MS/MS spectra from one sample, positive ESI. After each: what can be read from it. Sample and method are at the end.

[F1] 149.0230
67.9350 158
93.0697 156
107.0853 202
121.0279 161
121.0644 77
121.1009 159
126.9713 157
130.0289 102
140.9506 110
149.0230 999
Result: Ion formula probably C8H5O3+. It comes off at 7.2 min.

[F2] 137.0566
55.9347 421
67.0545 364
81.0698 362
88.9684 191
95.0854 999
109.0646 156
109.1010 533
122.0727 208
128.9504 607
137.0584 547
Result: Ion formula probably C6H10NaO2+. Possibly formed in the source. It comes off at 7.3 min.

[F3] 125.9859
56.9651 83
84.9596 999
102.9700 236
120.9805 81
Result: Likely calcium adduct ion: CaC3H4NO2+. It comes off at 7.3 min.

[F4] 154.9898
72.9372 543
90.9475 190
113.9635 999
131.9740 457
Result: Likely inorganic or metal-containing ion. It comes off at 7.3 min.

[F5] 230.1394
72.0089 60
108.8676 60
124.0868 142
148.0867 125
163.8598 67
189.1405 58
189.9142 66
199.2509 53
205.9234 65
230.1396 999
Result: Ion formula C12H16N5+; adduct and structure open. A better scan would help confirm this. It comes off at 7.6 min.

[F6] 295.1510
90.9766 246
123.0414 335 C5H8NaO2+ (C9H16O3 lost)
127.1523 57
137.0568 114 C6H10NaO2+ (C8H14O3 lost)
158.9634 114
179.0679 374 C8H12NaO3+ (C6H12O2 lost)
195.0988 361 C9H16NaO3+ (C5H8O2 lost)
221.1137 69 C11H18NaO3+ (C3H6O2 lost)
237.1093 791 C11H18NaO4+ (C3H6O lost)
295.1511 999 precursor
Result: Ion C14H24NaO5+, likely [M+Na]+ of C14H24O5; structure open. It comes off at 7.6 min.
Candidates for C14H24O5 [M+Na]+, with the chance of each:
  CC(CC1COC(C)(C)O1)C1OC(C)(C)OC1C=O: 0.10
  CC=CC1OC(C)(C)OC1C(O)C1COC(C)(C)O1: 0.05
  none of these: 0.85

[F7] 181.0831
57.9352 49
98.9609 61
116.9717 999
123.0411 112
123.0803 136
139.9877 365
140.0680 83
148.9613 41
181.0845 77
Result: Ion formula probably C8H14NaO3+. Possibly formed in the source. Some main peaks are unassigned, so the spectrum may be mixed. It comes off at 7.6 min.

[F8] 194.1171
58.0655 170 C3H8N+ (C8H8O2 lost)
107.0489 29 C7H7O+ (C4H9NO lost)
135.0437 587 C8H7O2+ (C3H9N lost)
194.1171 999 precursor
Result: [M]+ of C11H16NO2; best candidate, uncertain: (4-carboxyphenyl)methyl-trimethylazanium, C[N+](C)(C)Cc1ccc(C(=O)O)cc1. It comes off at 7.7 min.
Candidates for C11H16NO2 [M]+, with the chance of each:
  (4-carboxyphenyl)methyl-trimethylazanium, C[N+](C)(C)Cc1ccc(C(=O)O)cc1: 0.57
  (3-carboxyphenyl)methyl-trimethylazanium, C[N+](C)(C)Cc1cccc(C(=O)O)c1: 0.06
  none of these: 0.37

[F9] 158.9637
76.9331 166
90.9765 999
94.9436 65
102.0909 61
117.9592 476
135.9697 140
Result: Likely inorganic or metal-containing ion. It comes off at 7.7 min.

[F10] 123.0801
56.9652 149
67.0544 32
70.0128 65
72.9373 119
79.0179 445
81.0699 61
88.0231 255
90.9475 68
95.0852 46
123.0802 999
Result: Ion C8H11O+, likely [M+H]+ of C8H10O; structure open. It comes off at 7.7 min.

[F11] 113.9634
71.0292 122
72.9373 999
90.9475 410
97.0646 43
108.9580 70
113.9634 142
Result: Likely iron adduct ion: FeC2H4NO+. It comes off at 7.8 min.

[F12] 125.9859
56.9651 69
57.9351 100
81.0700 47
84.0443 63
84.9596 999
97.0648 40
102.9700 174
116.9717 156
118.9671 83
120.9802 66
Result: Likely inorganic or metal-containing ion. It comes off at 7.8 min.

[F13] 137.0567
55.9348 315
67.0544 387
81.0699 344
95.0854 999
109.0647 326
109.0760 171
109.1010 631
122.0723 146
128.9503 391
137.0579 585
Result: Small ions: 81.0699 C6H9+, 67.0544 C5H7+. Formula: undetermined. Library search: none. It comes off at 7.8 min.

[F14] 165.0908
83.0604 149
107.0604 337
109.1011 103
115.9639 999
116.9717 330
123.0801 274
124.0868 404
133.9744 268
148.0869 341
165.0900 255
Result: Ion C10H13O2+, likely [M+H]+ of C10H12O2; structure open. Some main peaks are unassigned, so the spectrum may be mixed. It comes off at 7.8 min.

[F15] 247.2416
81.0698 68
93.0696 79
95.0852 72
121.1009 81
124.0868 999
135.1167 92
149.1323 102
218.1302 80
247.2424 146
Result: Ion formula C18H31+; adduct and structure open. A better scan would help confirm this. Some main peaks are unassigned, so the spectrum may be mixed. It comes off at 7.8 min.

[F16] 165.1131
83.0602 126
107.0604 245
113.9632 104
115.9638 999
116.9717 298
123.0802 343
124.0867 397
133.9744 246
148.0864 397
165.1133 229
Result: Ion formula probably C8H13N4+. It comes off at 7.8 min.

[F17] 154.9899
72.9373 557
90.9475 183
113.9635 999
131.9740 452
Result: Likely inorganic or metal-containing ion. It comes off at 7.9 min.

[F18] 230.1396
124.0865 76 C6H10N3+ (C6H6N2 lost)
148.0866 137 C8H10N3+ (C4H6N2 lost)
230.1398 999 precursor
Result: Ion formula C12H16N5+; adduct and structure open. A better scan would help confirm this. It comes off at 8.1 min.

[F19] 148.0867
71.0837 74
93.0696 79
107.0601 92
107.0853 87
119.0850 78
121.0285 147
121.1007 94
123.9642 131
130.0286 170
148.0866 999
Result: Ion formula probably C8H10N3+. A better scan would help confirm this. It comes off at 8.1 min.

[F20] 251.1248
123.0415 62 C5H8NaO2+ (C7H12O2 lost)
193.0833 941 C9H14NaO3+ (C3H6O lost)
194.0866 54
251.1252 999 precursor
Result: Ion C12H20NaO4+, likely [M+Na]+ of C12H20O4; structure open. It comes off at 8.1 min.

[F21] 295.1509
90.9765 248
123.0412 456 C5H8NaO2+ (C9H16O3 lost)
137.0572 86 C6H10NaO2+ (C8H14O3 lost)
158.9638 91
179.0676 369 C8H12NaO3+ (C6H12O2 lost)
179.1034 72 C9H16NaO2+ (C5H8O3 lost)
181.0830 124 C8H14NaO3+ (C6H10O2 lost)
195.0989 368 C9H16NaO3+ (C5H8O2 lost)
237.1095 999 C11H18NaO4+ (C3H6O lost)
295.1509 914 precursor
Result: Ion C14H24NaO5+, likely [M+Na]+ of C14H24O5; structure open. It comes off at 8.2 min.
Candidates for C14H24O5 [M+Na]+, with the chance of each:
  CC(CC1COC(C)(C)O1)C1OC(C)(C)OC1C=O: 0.10
  CC=CC1OC(C)(C)OC1C(O)C1COC(C)(C)O1: 0.05
  none of these: 0.85

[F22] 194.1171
58.0655 197 C3H8N+ (C8H8O2 lost)
135.0437 619 C8H7O2+ (C3H9N lost)
136.0470 36
194.1171 999 precursor
Result: [M]+ of C11H16NO2; best candidate, uncertain: (4-carboxyphenyl)methyl-trimethylazanium, C[N+](C)(C)Cc1ccc(C(=O)O)cc1. It comes off at 8.2 min.
Candidates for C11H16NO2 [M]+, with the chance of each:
  (4-carboxyphenyl)methyl-trimethylazanium, C[N+](C)(C)Cc1ccc(C(=O)O)cc1: 0.58
  (3-carboxyphenyl)methyl-trimethylazanium, C[N+](C)(C)Cc1cccc(C(=O)O)c1: 0.06
  none of these: 0.36

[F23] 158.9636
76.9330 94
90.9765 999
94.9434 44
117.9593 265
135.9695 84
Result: Likely inorganic or metal-containing ion. It comes off at 8.2 min.

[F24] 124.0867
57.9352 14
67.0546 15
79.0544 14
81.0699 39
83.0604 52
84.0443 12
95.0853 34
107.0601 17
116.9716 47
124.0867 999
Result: Ion formula C6H10N3+; adduct and structure open. It comes off at 8.2 min.

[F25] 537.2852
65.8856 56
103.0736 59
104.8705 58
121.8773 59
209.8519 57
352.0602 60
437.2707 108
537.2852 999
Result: [M+H]+ of C33H36N4O3; best candidate, uncertain: Mozenavir, Nc1cccc(CN2C(=O)N(Cc3cccc(N)c3)C(Cc3ccccc3)C(O)C(O)C2Cc2ccccc2)c1. It comes off at 8.2 min.

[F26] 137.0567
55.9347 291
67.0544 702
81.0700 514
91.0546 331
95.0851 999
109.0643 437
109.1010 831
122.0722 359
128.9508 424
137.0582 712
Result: Ion formula probably C6H10NaO2+. Possibly formed in the source. It comes off at 8.3 min.

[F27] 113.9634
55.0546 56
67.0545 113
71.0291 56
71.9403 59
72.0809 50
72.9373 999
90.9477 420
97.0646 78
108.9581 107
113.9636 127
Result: Likely iron adduct ion: FeC2H4NO+. It comes off at 8.3 min.

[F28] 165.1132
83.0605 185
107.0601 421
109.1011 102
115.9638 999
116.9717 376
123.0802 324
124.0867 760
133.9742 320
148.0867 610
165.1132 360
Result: Ion formula probably C8H13N4+. It comes off at 8.3 min.

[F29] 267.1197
123.0410 148 C5H8NaO2+ (C7H12O3 lost)
129.0813 74
179.1046 98 C9H16NaO2+ (C3H4O3 lost)
199.8594 75
209.0784 270 C9H14NaO4+ (C3H6O lost)
267.1203 999 precursor
Result: Ion formula probably C12H20NaO5+. It comes off at 8.4 min.

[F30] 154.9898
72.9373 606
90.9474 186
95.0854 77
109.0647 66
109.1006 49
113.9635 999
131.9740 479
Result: Likely inorganic or metal-containing ion. It comes off at 8.4 min.

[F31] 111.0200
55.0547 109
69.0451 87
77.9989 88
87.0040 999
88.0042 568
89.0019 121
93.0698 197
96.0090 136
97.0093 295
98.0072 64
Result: Formula: undetermined. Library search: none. It comes off at 8.4 min.

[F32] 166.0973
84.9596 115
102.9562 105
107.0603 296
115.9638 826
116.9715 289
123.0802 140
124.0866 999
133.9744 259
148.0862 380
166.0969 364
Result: Ion C8H12N3O+, likely [M+H]+ of C8H11N3O; structure open. It comes off at 8.6 min.

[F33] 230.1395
71.0251 39
124.0868 72 C6H10N3+ (C6H6N2 lost)
148.0863 104 C8H10N3+ (C4H6N2 lost)
230.1397 999 precursor
Result: Ion formula probably C12H16N5+. It comes off at 8.6 min.

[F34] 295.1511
90.9765 359
123.0413 491 C5H8NaO2+ (C9H16O3 lost)
137.0571 58 C6H10NaO2+ (C8H14O3 lost)
158.9639 100
179.0673 371 C8H12NaO3+ (C6H12O2 lost)
181.0834 82 C8H14NaO3+ (C6H10O2 lost)
195.0987 376 C9H16NaO3+ (C5H8O2 lost)
237.1094 999 C11H18NaO4+ (C3H6O lost)
238.1140 58
295.1512 830 precursor
Result: Ion C14H24NaO5+, likely [M+Na]+ of C14H24O5; structure open. It comes off at 8.7 min.
Candidates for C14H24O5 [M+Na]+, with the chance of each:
  CC(CC1COC(C)(C)O1)C1OC(C)(C)OC1C=O: 0.10
  CC=CC1OC(C)(C)OC1C(O)C1COC(C)(C)O1: 0.05
  none of these: 0.85

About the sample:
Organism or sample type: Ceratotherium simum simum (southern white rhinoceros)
Mass spectrometer: Q Exactive
Preparation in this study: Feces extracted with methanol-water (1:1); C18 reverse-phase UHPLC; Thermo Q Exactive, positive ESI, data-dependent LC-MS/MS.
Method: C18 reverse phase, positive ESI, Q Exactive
Extract: methanol-water (1:1)
Setting: zoo
Material: feces
Latitude and longitude as deposited: 32.88 N, 117.23 W
Health: healthy
Sex: female
Study: SD Zoo - Rhino fecal samples 2019
Tags: Rhino, fecal
